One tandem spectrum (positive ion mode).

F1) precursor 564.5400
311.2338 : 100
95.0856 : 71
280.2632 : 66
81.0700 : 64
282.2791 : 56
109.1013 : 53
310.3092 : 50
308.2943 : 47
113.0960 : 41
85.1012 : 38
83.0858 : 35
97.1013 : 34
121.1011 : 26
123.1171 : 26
Small ions: 123.1171 C9H15+, 121.1011 C9H13+, 109.1013 C8H13+, 97.1013 C7H13+, 95.0856 C7H11+, 85.1012 C6H13+, 83.0858 C6H11+, 81.0700 C6H9+. Observed at 9.6 min.

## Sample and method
Listed for the study as a whole: Homo sapiens, Propionibacterium acnes
Mass spectrometer: Q Exactive
Preparation in this study: Hair follicle extracts analysed by LC-MS/MS on a Q Exactive (untargeted); targeted detection on a triple quadrupole.
Dataset: hair follicles propimycin detection
